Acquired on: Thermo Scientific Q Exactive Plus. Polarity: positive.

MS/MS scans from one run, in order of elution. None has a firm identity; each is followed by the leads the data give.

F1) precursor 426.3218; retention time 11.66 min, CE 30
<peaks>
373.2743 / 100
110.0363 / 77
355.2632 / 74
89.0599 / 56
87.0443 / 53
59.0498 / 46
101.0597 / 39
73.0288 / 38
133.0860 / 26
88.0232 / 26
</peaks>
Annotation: Tentatively cholic acid, CC(CCC(=O)O)C1CCC2C3C(O)CC4CC(O)CCC4(C)C3CC(O)C12C or a related isomer (C24H40O5, [M+NH4]+). Class: Steroids and steroid derivatives. Estimated probability 0.56. The spectrum may be mixed.
Fragment ions: 59.0498: C3H7O+; 73.0288: C3H5O2+; 87.0443: C4H7O2+; 101.0597: C5H9O2+; 110.0363: C6H6O2+•; 355.2632: C24H35O2+; 373.2743: C24H37O3+
Candidates for C24H40O5 [M+NH4]+, with the chance of each: Muricholic acid, CC(CCC(=O)O)C1CCC2C3C(O)C(O)C4CC(O)CCC4(C)C3CCC12C, p=21%; cholic acid, CC(CCC(=O)O)C1CCC2C3C(O)CC4CC(O)CCC4(C)C3CC(O)C12C, p=7%; avicholic acid, CC(CCC(=O)O)C1C(O)CC2C3C(O)CC4CC(O)CCC4(C)C3CCC21C, p=4%; something else, p=68%

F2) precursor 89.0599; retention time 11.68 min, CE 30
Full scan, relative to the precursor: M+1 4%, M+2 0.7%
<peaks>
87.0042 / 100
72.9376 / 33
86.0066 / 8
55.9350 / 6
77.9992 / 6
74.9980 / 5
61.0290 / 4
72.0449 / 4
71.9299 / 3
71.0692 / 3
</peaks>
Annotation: The ion is C4H9O2+. A better scan would help confirm this. Some main peaks are unassigned, so the spectrum may be mixed.

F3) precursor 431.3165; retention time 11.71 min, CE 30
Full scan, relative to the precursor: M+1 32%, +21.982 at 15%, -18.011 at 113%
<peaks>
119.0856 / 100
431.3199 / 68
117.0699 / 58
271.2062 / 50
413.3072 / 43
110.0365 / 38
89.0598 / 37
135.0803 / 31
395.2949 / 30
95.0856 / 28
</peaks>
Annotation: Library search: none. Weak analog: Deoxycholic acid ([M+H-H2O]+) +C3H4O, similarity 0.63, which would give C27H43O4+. No formula scored well. Precursor loses H2O to 413.3072, 2 H2O to 395.2949. Small ions: 135.0803 C9H11O+, 119.0856 C9H11+, 117.0699 C9H9+, 95.0856 C7H11+, 89.0598 C4H9O2+.

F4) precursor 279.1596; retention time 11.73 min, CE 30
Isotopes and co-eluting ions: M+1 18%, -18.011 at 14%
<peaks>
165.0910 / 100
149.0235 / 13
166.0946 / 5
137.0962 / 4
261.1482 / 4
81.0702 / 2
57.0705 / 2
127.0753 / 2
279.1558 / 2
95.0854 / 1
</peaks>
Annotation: [M+H]+ of C16H22O4; best candidate, uncertain: alpha-Cehc, Cc1c(C)c2c(c(C)c1O)CCC(C)(CCC(=O)O)O2. Estimated probability 0.52.
Fragment ions: 149.0235: C8H5O3+; 165.0910: C10H13O2+
Candidates for C16H22O4 [M+H]+, with the chance of each: alpha-Cehc, Cc1c(C)c2c(c(C)c1O)CCC(C)(CCC(=O)O)O2, p=52%; Cc1c(C)c2c(c(C)c1O)CC(CCC(=O)O)C(C)O2, p=8%; alpha-tocopheronolactone, Cc1c(C)c(O)c(CCC2(C)CCC(=O)O2)c(C)c1O, p=6%; Cc1c(C)c2c(c(C)c1O)CC(CC(=O)O)C(C)(C)O2, p=4%; something else, p=30%

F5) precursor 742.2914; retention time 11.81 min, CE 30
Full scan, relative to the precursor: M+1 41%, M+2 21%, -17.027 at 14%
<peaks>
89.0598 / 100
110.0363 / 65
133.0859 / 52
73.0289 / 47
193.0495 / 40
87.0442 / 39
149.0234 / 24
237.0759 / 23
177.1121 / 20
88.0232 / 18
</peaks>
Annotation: C34H48NO17+; most likely C34H44O17 as [M+NH4]+. No structure assigned. Estimated probability 0.74.
Fragment ions: 73.0289: C3H5O2+; 87.0442: C4H7O2+; 89.0598: C4H9O2+; 110.0363: C6H6O2+•; 149.0234: C8H5O3+; 177.1121: C8H17O4+; 193.0495: C10H9O4+; 237.0759: C12H13O5+

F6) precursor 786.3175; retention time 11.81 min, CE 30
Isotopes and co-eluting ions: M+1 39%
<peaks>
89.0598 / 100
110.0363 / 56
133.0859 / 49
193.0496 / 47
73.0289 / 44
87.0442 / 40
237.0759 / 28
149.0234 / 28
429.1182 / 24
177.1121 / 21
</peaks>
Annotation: C36H52NO18+; most likely C36H48O18 as [M+NH4]+. No structure assigned. Estimated probability 0.74.
Fragment ions: 73.0289: C3H5O2+; 87.0442: C4H7O2+; 89.0598: C4H9O2+; 110.0363: C6H6O2+•; 149.0234: C8H5O3+; 177.1121: C8H17O4+; 193.0496: C10H9O4+; 237.0759: C12H13O5+; 429.1182: C22H21O9+

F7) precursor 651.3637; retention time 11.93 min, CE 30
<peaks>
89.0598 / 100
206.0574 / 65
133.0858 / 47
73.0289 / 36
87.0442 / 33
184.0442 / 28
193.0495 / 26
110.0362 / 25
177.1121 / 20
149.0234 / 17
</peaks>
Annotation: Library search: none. Candidate ion formulas, none certain: C37H51N2O8+ (score 0.11, explains 84%). Small ions: 89.0598 C4H9O2+, 87.0442 C4H7O2+, 73.0289 C3H5O2+. The spectrum may be mixed.

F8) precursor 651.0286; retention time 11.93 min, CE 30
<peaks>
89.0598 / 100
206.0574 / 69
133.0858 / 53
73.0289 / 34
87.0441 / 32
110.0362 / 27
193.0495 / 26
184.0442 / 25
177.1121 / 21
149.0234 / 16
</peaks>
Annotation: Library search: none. Candidate ion formulas, none certain: C26H21O16P2+ (score 0.13, explains 90%). Small ions: 89.0598 C4H9O2+, 87.0441 C4H7O2+, 73.0289 C3H5O2+. The spectrum may be mixed.

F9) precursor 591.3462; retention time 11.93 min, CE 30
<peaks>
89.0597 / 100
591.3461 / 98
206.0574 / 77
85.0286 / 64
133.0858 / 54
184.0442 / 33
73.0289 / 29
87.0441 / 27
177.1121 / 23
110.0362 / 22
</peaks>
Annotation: Tentative composition C32H51N2O6S+. This spectrum alone may not be enough to confirm it. Estimated probability 0.55. The spectrum may be mixed.
Fragment ions: 73.0289: C3H5O2+; 85.0286: C4H5O2+; 87.0441: C4H7O2+; 110.0362: C6H6O2+•; 206.0574: C11H10O4+•; 591.3461: C32H51N2O6S+ precursor

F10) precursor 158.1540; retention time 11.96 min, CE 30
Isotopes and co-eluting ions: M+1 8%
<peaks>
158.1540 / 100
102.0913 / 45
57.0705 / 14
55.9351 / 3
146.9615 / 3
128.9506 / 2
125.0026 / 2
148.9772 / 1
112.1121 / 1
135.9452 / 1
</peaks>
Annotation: Tentative composition C9H20NO+. This spectrum alone may not be enough to confirm it. Estimated probability 0.84.
Fragment ions: 57.0705: C4H9+; 102.0913: C5H12NO+; 158.1540: C9H20NO+ precursor

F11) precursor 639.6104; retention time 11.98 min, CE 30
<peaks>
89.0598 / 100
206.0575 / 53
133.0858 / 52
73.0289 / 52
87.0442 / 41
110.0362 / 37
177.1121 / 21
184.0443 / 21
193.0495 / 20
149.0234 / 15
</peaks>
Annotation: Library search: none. No formula scored well. Small ions: 89.0598 C4H9O2+, 87.0442 C4H7O2+, 73.0289 C3H5O2+.

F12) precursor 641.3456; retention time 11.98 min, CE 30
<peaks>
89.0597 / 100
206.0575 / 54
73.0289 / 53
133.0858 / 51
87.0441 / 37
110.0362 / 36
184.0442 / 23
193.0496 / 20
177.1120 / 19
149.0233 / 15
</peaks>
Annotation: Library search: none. Candidate ion formulas, none certain: C33H54O10P+ (score 0.16, explains 89%). Small ions: 89.0597 C4H9O2+, 87.0441 C4H7O2+, 73.0289 C3H5O2+. The spectrum may be mixed.

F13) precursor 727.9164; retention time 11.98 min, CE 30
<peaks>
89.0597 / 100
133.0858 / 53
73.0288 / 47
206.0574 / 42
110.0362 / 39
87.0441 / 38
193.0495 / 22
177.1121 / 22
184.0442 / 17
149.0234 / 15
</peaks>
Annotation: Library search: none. No formula scored well. Small ions: 89.0597 C4H9O2+, 87.0441 C4H7O2+, 73.0288 C3H5O2+.

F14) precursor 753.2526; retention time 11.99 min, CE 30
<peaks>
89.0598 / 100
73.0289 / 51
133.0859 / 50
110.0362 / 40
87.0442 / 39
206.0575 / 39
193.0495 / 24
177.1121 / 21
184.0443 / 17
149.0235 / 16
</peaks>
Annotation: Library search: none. Candidate ion formulas, none certain: C42H41O13+ (score 0.41, explains 85%). Small ions: 89.0598 C4H9O2+, 87.0442 C4H7O2+, 73.0289 C3H5O2+.

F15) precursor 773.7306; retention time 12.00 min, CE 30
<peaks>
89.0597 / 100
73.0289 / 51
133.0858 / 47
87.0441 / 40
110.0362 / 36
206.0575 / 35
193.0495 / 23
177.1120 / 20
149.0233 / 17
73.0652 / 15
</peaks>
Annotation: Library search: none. No formula scored well. Small ions: 89.0597 C4H9O2+, 87.0441 C4H7O2+, 73.0652 C4H9O+, 73.0289 C3H5O2+. The spectrum may be mixed.

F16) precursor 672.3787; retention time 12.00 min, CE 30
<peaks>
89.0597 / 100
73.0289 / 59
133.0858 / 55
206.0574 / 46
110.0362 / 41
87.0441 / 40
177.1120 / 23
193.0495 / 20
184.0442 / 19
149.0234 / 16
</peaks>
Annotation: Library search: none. Candidate ion formulas, none certain: C30H58NO15+ (score 0.52, explains 84%). If right, neutral C30H54O15, [M+NH4]+. Under C30H58NO15+: fragment formulas: 193.0495 C10H9O4+, 177.1120 C8H17O4+, 149.0234 C8H5O3+, 89.0597 C4H9O2+, 87.0441 C4H7O2+, 73.0289 C3H5O2+. The spectrum may be mixed.

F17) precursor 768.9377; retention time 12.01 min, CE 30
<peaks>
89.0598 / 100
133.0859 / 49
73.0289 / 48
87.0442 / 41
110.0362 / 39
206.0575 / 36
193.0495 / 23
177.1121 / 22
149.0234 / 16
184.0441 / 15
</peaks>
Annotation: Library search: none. No formula scored well. Small ions: 89.0598 C4H9O2+, 87.0442 C4H7O2+, 73.0289 C3H5O2+.

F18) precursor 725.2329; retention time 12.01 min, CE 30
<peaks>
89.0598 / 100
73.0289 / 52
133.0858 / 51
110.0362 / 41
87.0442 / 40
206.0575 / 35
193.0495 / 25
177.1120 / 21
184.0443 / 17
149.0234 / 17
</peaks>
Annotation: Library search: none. Candidate ion formulas, none certain: C26H45O23+ (score 0.55, explains 84%). If right, neutral C26H44O23, [M+H]+. Under C26H45O23+: fragments: 193.0495 C10H9O4+, 177.1120 C8H17O4+, 149.0234 C8H5O3+, 89.0598 C4H9O2+, 87.0442 C4H7O2+, 73.0289 C3H5O2+.

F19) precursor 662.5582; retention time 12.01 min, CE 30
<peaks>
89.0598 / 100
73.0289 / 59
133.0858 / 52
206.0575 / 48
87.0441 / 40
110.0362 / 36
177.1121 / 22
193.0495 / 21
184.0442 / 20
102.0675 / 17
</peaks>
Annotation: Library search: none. No formula scored well. Small ions: 89.0598 C4H9O2+, 87.0441 C4H7O2+, 73.0289 C3H5O2+.

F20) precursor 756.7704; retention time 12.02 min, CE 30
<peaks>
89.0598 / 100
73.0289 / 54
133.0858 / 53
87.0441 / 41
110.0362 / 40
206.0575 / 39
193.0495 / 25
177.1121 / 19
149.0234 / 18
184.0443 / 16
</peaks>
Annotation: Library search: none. No formula scored well. Small ions: 89.0598 C4H9O2+, 87.0441 C4H7O2+, 73.0289 C3H5O2+.

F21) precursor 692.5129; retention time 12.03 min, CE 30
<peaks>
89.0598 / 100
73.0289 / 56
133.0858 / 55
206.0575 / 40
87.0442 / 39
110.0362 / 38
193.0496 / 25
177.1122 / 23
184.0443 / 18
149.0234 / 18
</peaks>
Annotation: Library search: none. Candidate ion formulas, none certain: C37H74NO8S+ (score 0.25, explains 85%). Small ions: 89.0598 C4H9O2+, 87.0442 C4H7O2+, 73.0289 C3H5O2+.

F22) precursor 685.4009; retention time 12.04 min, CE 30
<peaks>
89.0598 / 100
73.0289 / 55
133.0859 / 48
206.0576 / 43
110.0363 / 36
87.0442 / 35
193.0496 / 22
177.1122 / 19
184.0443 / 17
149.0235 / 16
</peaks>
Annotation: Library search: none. Candidate ion formulas, none certain: C32H61O15+ (score 0.53, explains 84%). If right, neutral C32H60O15, [M+H]+. Under C32H61O15+: fragments: 193.0496 C10H9O4+, 177.1122 C8H17O4+, 149.0235 C8H5O3+, 89.0598 C4H9O2+, 87.0442 C4H7O2+, 73.0289 C3H5O2+.

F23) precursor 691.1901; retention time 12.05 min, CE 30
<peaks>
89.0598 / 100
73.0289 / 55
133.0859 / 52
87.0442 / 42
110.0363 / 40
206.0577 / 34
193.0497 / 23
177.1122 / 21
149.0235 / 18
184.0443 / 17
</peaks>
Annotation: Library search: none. No formula scored well. Small ions: 89.0598 C4H9O2+, 87.0442 C4H7O2+, 73.0289 C3H5O2+.

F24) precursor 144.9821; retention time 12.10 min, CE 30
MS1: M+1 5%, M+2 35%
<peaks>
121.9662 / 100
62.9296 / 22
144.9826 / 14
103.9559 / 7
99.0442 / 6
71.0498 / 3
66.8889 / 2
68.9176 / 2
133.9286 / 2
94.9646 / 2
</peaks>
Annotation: Reads as inorganic or metal-containing ion. Estimated probability 0.80.

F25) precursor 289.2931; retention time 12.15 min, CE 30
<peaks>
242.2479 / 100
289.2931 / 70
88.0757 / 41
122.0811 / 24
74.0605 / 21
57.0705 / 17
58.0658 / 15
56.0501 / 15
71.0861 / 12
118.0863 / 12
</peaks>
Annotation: Tentative composition C17H38NO2+. The selected precursor is its M+1 isotope peak. Estimated probability 0.76.

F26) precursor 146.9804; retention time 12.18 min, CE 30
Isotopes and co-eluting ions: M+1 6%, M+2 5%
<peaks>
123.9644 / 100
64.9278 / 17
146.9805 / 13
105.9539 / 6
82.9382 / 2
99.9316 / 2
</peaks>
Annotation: Probably not a sample metabolite as such: magnesium adduct ion, MgC2H4N2O2Cl+. Estimated probability 0.69.

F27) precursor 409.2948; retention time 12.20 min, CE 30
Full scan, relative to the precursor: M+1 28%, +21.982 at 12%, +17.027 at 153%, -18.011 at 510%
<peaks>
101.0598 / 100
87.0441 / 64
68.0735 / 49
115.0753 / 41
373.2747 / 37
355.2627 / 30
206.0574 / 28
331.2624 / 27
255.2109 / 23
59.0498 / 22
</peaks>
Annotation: C24H41O5+; most likely C24H40O5 as [M+H]+. No structure assigned. Estimated probability 0.82.
Fragment ions: 59.0498: C3H7O+; 87.0441: C4H7O2+; 101.0598: C5H9O2+; 115.0753: C6H11O2+; 331.2624: C22H35O2+; 355.2627: C24H35O2+; 373.2747: C24H37O3+
Candidates for C24H40O5 [M+H]+, with the chance of each: CC(C(=O)OCCO)C1CCC2C3C(O)CC4CC(O)CCC4(C)C3CCC12C, p=9%; Haemulcholate, CC(C(O)CC(=O)O)C1CCC2C3C(O)CC4CC(O)CCC4(C)C3CCC12C, p=4%; 3beta,5alpha,6beta-Trihydroxycholan-24-oic Acid, CC(CCC(=O)O)C1CCC2C3CC(O)C4(O)CC(O)CCC4(C)C3CCC12C, p=3%; something else, p=84%

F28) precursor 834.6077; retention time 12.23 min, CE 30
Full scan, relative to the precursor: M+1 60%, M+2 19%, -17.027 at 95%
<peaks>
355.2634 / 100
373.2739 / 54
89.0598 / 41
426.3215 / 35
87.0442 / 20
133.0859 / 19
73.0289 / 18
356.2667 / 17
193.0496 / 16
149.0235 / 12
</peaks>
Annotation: Tentative composition C48H84NO10+. Estimated probability 0.57.
Fragment ions: 73.0289: C3H5O2+; 87.0442: C4H7O2+; 149.0235: C8H5O3+; 193.0496: C10H9O4+; 355.2634: C24H35O2+; 373.2739: C24H37O3+; 426.3215: C24H44NO5+

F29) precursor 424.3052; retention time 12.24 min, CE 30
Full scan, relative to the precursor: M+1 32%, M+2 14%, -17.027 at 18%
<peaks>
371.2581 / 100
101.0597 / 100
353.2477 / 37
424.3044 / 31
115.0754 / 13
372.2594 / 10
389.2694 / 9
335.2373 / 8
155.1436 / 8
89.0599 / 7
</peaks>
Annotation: Tentatively 3-Dehydrocholic acid, CC(CCC(=O)O)C1CCC2C3C(O)CC4CC(=O)CCC4(C)C3CC(O)C12C or a related isomer (C24H38O5, [M+NH4]+). Estimated probability 0.59.
Fragment ions: 101.0597: C5H9O2+; 115.0754: C6H11O2+; 155.1436: C10H19O+; 335.2373: C24H31O+; 353.2477: C24H33O2+; 371.2581: C24H35O3+; 389.2694: C24H37O4+; 424.3044: C24H42NO5+ precursor
Candidates for C24H38O5 [M+NH4]+, with the chance of each: 3-Dehydrocholic acid, CC(CCC(=O)O)C1CCC2C3C(O)CC4CC(=O)CCC4(C)C3CC(O)C12C, p=18%; something else, p=82%

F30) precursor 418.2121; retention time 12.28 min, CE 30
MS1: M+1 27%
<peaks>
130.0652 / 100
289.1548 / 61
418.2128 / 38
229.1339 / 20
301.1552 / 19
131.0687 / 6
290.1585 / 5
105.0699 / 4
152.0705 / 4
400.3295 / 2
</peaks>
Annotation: C25H28N3O3+; most likely C25H27N3O3 as [M+H]+. No structure assigned. Estimated probability 0.89.
Fragment ions: 130.0652: C9H8N+; 229.1339: C14H17N2O+; 289.1548: C16H21N2O3+; 301.1552: C17H21N2O3+; 418.2128: C25H28N3O3+ precursor

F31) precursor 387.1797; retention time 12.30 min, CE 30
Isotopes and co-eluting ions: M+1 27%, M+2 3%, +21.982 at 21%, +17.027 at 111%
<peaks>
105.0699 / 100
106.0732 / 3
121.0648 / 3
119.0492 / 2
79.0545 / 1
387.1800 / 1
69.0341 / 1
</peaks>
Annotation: [M+H]+ of C22H26O6; best candidate, uncertain: Cc1ccc(C2OC3COC(c4ccc(C)cc4)OC3C(C(O)CO)O2)cc1. Estimated probability 0.59.
Fragment ions: 105.0699: C8H9+; 387.1800: C22H27O6+ precursor
Candidates for C22H26O6 [M+H]+, with the chance of each: Cc1ccc(C2OC3COC(c4ccc(C)cc4)OC3C(C(O)CO)O2)cc1, p=59%; something else, p=41%

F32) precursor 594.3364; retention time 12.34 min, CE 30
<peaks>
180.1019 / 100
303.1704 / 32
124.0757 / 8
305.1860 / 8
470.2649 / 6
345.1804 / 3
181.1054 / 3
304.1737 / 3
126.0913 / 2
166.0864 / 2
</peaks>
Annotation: [M+H]+ of C33H44N4O6; best candidate, uncertain: Urobilinogen, CCC1=C(C)C(Cc2[nH]c(Cc3[nH]c(CC4NC(=O)C(C)=C4CC)c(C)c3CCC(=O)O)c(CCC(=O)O)c2C)NC1=O. Class: Tetrapyrroles and derivatives. The selected precursor is its M+1 isotope peak. Estimated probability 0.60.

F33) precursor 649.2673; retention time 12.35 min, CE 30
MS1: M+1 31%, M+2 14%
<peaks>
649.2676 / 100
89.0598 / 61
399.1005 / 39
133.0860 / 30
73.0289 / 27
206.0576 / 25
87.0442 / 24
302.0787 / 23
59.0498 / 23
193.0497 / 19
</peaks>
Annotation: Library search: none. No formula scored well. Small ions: 89.0598 C4H9O2+, 87.0442 C4H7O2+, 73.0289 C3H5O2+, 59.0498 C3H7O+.

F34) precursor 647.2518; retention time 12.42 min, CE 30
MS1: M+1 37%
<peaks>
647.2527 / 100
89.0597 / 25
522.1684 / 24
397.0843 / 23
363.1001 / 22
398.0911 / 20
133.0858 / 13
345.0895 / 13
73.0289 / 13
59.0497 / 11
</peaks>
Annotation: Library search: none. No formula scored well. Small ions: 89.0597 C4H9O2+, 73.0289 C3H5O2+, 59.0497 C3H7O+.
